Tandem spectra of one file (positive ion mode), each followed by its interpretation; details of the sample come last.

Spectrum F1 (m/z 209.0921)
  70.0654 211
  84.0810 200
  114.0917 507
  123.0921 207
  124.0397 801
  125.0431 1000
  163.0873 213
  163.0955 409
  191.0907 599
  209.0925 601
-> Tentative composition C10H13N2O3+. Energy setting: 30.

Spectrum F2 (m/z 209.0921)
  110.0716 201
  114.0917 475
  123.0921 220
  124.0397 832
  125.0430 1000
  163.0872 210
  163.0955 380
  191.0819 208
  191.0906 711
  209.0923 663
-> Tentative composition C10H13N2O3+. Energy setting: 30.

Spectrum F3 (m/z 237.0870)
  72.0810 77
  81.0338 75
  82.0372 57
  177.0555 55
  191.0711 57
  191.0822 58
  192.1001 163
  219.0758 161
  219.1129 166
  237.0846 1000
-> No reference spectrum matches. Formula: undetermined. Neutral losses: H2O to 219.0758, CH2O2 to 191.0822. By mass alone: 81.0338 C5H5O+, 72.0810 C4H10N+. Energy setting: 30.

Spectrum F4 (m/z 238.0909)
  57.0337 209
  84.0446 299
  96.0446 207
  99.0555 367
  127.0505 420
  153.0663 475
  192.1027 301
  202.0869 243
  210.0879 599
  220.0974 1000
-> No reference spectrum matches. Formula: undetermined. By mass alone: 127.0505 C5H7N2O2+, 99.0555 C4H7N2O+, 96.0446 C5H6NO+, 84.0446 C4H6NO+, 57.0337 C3H5O+. Often a marker: 84.0446 (glutamate or glutamine fragment); isomers are possible. Energy setting: 30.

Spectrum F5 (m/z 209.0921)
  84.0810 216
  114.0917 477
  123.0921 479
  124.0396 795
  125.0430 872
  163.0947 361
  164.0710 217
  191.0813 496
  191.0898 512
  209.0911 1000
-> Tentative composition C10H13N2O3+. Estimated probability 0.89. Energy setting: 30.
Peak formulas, by exact mass: 84.0810 = C5H10N+ loss of C5H3NO3; 123.0921 = C7H11N2+ loss of C3H2O3; 124.0396 = C6H6NO2+ loss of C4H7NO; 164.0710 = C9H10NO2+ loss of CH3NO; 209.0911 = precursor

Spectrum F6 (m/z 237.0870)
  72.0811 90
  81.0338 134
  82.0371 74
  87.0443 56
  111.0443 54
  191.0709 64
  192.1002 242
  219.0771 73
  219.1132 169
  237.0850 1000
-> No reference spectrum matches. Formula: undetermined. Neutral losses: H2O to 219.0771. By mass alone: 111.0443 C6H7O2+, 87.0443 C4H7O2+, 81.0338 C5H5O+, 72.0811 C4H10N+. Energy setting: 30.

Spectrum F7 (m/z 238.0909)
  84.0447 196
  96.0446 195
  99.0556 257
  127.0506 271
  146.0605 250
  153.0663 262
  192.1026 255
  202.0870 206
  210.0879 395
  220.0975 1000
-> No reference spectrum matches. Formula: undetermined. By mass alone: 146.0605 C9H8NO+, 127.0506 C5H7N2O2+, 99.0556 C4H7N2O+, 96.0446 C5H6NO+, 84.0447 C4H6NO+. Often a marker: 84.0447 (glutamate or glutamine fragment); isomers are possible. Energy setting: 30.

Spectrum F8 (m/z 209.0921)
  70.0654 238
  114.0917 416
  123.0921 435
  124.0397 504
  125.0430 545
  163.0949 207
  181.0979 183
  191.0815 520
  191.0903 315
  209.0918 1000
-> Tentative composition C10H13N2O3+. This scan alone may not settle the call. Estimated probability 0.83. Energy setting: 30.
Peak formulas, by exact mass: 70.0654 = C4H8N+ loss of C6H5NO3; 123.0921 = C7H11N2+ loss of C3H2O3; 124.0397 = C6H6NO2+ loss of C4H7NO; 181.0979 = C9H13N2O2+ loss of CO; 209.0918 = precursor

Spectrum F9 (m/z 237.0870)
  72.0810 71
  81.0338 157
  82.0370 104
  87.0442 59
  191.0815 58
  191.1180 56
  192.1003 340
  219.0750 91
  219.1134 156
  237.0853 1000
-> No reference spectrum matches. Formula: undetermined. Neutral losses: CH2O2 to 191.0815. By mass alone: 87.0442 C4H7O2+, 81.0338 C5H5O+, 72.0810 C4H10N+. Energy setting: 30.

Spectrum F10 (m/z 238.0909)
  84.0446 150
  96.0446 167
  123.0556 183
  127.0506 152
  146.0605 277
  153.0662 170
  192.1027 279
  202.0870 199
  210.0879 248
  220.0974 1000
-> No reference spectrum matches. Formula: undetermined. By mass alone: 146.0605 C9H8NO+, 127.0506 C5H7N2O2+, 96.0446 C5H6NO+, 84.0446 C4H6NO+. Energy setting: 30.

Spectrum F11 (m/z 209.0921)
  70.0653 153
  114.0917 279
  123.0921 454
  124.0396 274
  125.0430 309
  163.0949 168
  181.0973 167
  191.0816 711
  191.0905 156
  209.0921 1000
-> C10H13N2O3+; most likely C10H12N2O3 as [M+H]+. No structure assigned. Estimated probability 0.71. Energy setting: 30.
Peak formulas, by exact mass: 70.0653 = C4H8N+ loss of C6H5NO3; 123.0921 = C7H11N2+ loss of C3H2O3; 124.0396 = C6H6NO2+ loss of C4H7NO; 181.0973 = C9H13N2O2+ loss of CO; 209.0921 = precursor

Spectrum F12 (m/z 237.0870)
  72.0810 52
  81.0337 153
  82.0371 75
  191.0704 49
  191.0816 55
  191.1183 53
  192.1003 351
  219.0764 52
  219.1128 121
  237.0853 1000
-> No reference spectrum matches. Formula: undetermined. Neutral losses: H2O to 219.0764, CH2O2 to 191.0816. By mass alone: 81.0337 C5H5O+, 72.0810 C4H10N+. Energy setting: 30.

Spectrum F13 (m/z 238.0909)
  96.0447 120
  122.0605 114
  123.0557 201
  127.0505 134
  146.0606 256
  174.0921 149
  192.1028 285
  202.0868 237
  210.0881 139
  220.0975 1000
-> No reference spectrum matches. Formula: undetermined. By mass alone: 146.0606 C9H8NO+, 127.0505 C5H7N2O2+, 122.0605 C7H8NO+, 96.0447 C5H6NO+. Energy setting: 30.

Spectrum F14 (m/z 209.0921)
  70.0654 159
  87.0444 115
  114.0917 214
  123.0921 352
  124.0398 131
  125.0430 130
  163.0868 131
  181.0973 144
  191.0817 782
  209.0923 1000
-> C10H13N2O3+; most likely C10H12N2O3 as [M+H]+. No structure assigned. Estimated probability 0.72. Energy setting: 30.
Peak formulas, by exact mass: 70.0654 = C4H8N+ loss of C6H5NO3; 87.0444 = C4H7O2+ loss of C6H6N2O; 123.0921 = C7H11N2+ loss of C3H2O3; 124.0398 = C6H6NO2+ loss of C4H7NO; 163.0868 = C9H11N2O+ loss of CH2O2; 181.0973 = C9H13N2O2+ loss of CO; 191.0817 = C10H11N2O2+ loss of H2O; 209.0923 = precursor

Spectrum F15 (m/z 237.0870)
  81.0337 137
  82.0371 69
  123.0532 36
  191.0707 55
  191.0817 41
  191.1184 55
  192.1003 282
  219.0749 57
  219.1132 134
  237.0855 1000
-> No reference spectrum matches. Formula: undetermined. Neutral losses: CH2O2 to 191.0817. By mass alone: 81.0337 C5H5O+. Energy setting: 30.

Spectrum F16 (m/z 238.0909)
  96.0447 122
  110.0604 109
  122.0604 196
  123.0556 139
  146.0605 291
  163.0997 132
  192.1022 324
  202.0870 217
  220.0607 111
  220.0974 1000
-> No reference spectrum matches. Formula: undetermined. By mass alone: 146.0605 C9H8NO+, 122.0604 C7H8NO+, 110.0604 C6H8NO+, 96.0447 C5H6NO+. Energy setting: 30.

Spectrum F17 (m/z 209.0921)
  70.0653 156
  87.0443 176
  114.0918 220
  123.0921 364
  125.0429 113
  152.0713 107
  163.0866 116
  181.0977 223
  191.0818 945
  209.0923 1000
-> C10H13N2O3+; most likely C10H12N2O3 as [M+H]+. No structure assigned. Estimated probability 0.72. Energy setting: 30.
Peak formulas, by exact mass: 70.0653 = C4H8N+ loss of C6H5NO3; 87.0443 = C4H7O2+ loss of C6H6N2O; 123.0921 = C7H11N2+ loss of C3H2O3; 152.0713 = C8H10NO2+ loss of C2H3NO; 163.0866 = C9H11N2O+ loss of CH2O2; 181.0977 = C9H13N2O2+ loss of CO; 191.0818 = C10H11N2O2+ loss of H2O; 209.0923 = precursor

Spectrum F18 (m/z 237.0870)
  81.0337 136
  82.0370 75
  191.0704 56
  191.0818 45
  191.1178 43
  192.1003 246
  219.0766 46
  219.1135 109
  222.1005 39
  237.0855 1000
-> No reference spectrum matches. Formula: undetermined. Neutral losses: H2O to 219.0766, CH2O2 to 191.0818. By mass alone: 81.0337 C5H5O+. Energy setting: 30.

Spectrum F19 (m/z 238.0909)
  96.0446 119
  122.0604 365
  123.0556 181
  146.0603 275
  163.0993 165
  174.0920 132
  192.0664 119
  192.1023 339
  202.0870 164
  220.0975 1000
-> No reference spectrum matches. Formula: undetermined. By mass alone: 174.0920 C11H12NO+, 122.0604 C7H8NO+, 96.0446 C5H6NO+. Energy setting: 30.

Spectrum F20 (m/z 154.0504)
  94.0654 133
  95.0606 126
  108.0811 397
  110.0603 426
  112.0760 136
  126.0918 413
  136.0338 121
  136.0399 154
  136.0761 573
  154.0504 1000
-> C7H8NO3+; most likely C7H7NO3 as [M+H]+. No structure assigned. Energy setting: 40.

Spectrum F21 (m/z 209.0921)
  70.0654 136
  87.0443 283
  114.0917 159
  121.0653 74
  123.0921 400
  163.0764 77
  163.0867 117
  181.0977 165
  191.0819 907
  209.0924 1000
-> C10H13N2O3+; most likely C10H12N2O3 as [M+H]+. No structure assigned. Estimated probability 0.71. Energy setting: 30.
Peak formulas, by exact mass: 70.0654 = C4H8N+ loss of C6H5NO3; 87.0443 = C4H7O2+ loss of C6H6N2O; 121.0653 = C8H9O+ loss of C2H4N2O2; 123.0921 = C7H11N2+ loss of C3H2O3; 163.0867 = C9H11N2O+ loss of CH2O2; 181.0977 = C9H13N2O2+ loss of CO; 191.0819 = C10H11N2O2+ loss of H2O; 209.0924 = precursor

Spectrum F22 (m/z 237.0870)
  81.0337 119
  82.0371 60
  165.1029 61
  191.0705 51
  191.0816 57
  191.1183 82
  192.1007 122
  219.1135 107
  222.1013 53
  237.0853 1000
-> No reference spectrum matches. Formula: undetermined. Neutral losses: CH2O2 to 191.0816. By mass alone: 165.1029 C9H13N2O+, 81.0337 C5H5O+. Energy setting: 30.

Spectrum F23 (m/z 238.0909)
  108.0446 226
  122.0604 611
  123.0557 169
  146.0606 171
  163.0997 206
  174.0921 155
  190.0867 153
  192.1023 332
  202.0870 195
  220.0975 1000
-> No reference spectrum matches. Formula: undetermined. Neutral losses: CH4S to 190.0867. By mass alone: 146.0606 C9H8NO+, 122.0604 C7H8NO+, 108.0446 C6H6NO+. Energy setting: 30.

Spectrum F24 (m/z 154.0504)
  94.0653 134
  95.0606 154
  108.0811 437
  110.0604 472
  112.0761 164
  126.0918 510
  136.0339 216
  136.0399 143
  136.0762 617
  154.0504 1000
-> C7H8NO3+; most likely C7H7NO3 as [M+H]+. No structure assigned. Energy setting: 40.

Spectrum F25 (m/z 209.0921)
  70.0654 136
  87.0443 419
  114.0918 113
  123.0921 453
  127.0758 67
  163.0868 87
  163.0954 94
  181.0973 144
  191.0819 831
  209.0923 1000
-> C10H13N2O3+; most likely C10H12N2O3 as [M+H]+. No structure assigned. Estimated probability 0.70. Energy setting: 30.
Peak formulas, by exact mass: 70.0654 = C4H8N+ loss of C6H5NO3; 87.0443 = C4H7O2+ loss of C6H6N2O; 123.0921 = C7H11N2+ loss of C3H2O3; 127.0758 = C7H11O2+ loss of C3H2N2O; 163.0868 = C9H11N2O+ loss of CH2O2; 181.0973 = C9H13N2O2+ loss of CO; 191.0819 = C10H11N2O2+ loss of H2O; 209.0923 = precursor

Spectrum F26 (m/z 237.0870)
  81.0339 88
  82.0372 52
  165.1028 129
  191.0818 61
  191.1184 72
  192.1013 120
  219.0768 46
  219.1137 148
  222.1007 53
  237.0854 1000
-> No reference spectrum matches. Formula: undetermined. Neutral losses: H2O to 219.0768, CH2O2 to 191.0818. By mass alone: 165.1028 C9H13N2O+, 81.0339 C5H5O+. Energy setting: 30.

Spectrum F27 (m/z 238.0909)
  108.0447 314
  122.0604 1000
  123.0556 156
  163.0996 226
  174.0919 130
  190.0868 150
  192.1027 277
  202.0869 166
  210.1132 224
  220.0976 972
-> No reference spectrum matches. Formula: undetermined. Neutral losses: CH4S to 190.0868. By mass alone: 174.0919 C11H12NO+, 122.0604 C7H8NO+, 108.0447 C6H6NO+. Energy setting: 30.

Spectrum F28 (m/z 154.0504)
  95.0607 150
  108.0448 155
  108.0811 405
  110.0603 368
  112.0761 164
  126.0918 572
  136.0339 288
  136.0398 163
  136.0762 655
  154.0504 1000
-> C7H8NO3+; most likely C7H7NO3 as [M+H]+. No structure assigned. Energy setting: 40.

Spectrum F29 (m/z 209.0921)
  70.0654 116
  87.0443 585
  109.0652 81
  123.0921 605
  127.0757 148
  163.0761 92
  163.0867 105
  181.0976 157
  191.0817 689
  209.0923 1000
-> Tentative composition C10H13N2O3+. Estimated probability 0.85. Energy setting: 30.
Peak formulas, by exact mass: 70.0654 = C4H8N+ loss of C6H5NO3; 87.0443 = C4H7O2+ loss of C6H6N2O; 109.0652 = C7H9O+ loss of C3H4N2O2; 123.0921 = C7H11N2+ loss of C3H2O3; 127.0757 = C7H11O2+ loss of C3H2N2O; 163.0867 = C9H11N2O+ loss of CH2O2; 181.0976 = C9H13N2O2+ loss of CO; 191.0817 = C10H11N2O2+ loss of H2O; 209.0923 = precursor

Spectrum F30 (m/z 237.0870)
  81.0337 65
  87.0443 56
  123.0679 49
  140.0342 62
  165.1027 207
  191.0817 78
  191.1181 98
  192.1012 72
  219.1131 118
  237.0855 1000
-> Tentative composition C11H13N2O4+. This spectrum alone may not be enough to confirm it. Estimated probability 0.53. Energy setting: 30.
Peak formulas, by exact mass: 81.0337 = C5H5O+ loss of C6H8N2O3; 87.0443 = C4H7O2+ loss of C7H6N2O2; 123.0679 = C7H9NO+•; 140.0342 = C6H6NO3+ loss of C5H7NO; 165.1027 = C9H13N2O+ loss of C2O3; 191.0817 = C10H11N2O2+ loss of CH2O2

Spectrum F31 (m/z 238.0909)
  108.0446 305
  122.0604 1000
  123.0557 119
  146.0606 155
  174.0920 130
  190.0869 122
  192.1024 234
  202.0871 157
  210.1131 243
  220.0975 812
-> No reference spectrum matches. Formula: undetermined. Neutral losses: CH4S to 190.0869. By mass alone: 174.0920 C11H12NO+, 146.0606 C9H8NO+, 122.0604 C7H8NO+, 108.0446 C6H6NO+. Energy setting: 30.

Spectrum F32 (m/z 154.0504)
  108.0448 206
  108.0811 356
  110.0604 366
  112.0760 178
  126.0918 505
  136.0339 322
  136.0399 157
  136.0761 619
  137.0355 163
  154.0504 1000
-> C7H8NO3+; most likely C7H7NO3 as [M+H]+. No structure assigned. Energy setting: 40.

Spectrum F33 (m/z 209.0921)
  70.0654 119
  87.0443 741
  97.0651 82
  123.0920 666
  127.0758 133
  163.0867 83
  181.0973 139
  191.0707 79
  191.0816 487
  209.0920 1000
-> C10H13N2O3+; most likely C10H12N2O3 as [M+H]+. No structure assigned. Estimated probability 0.75. Energy setting: 30.
Peak formulas, by exact mass: 70.0654 = C4H8N+ loss of C6H5NO3; 87.0443 = C4H7O2+ loss of C6H6N2O; 97.0651 = C6H9O+ loss of C4H4N2O2; 123.0920 = C7H11N2+ loss of C3H2O3; 127.0758 = C7H11O2+ loss of C3H2N2O; 163.0867 = C9H11N2O+ loss of CH2O2; 181.0973 = C9H13N2O2+ loss of CO; 191.0816 = C10H11N2O2+ loss of H2O; 209.0920 = precursor

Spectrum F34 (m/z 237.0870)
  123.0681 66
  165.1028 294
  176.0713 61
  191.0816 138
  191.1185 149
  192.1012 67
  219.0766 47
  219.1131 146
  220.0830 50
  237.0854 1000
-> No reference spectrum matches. Formula: undetermined. Neutral losses: H2O to 219.0766, CH2O2 to 191.0816. By mass alone: 165.1028 C9H13N2O+. Energy setting: 30.

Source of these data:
Instrument: Thermo Orbitrap Exploris 480
Material: feces
Extract: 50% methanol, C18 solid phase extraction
Clinical group: healthy control
Run details: chromatography: Reversed phase; CORTECS UPLC T3 (50 x 2.1mm, 1.6um); sample source: Fecal sample; condition: Control
Title: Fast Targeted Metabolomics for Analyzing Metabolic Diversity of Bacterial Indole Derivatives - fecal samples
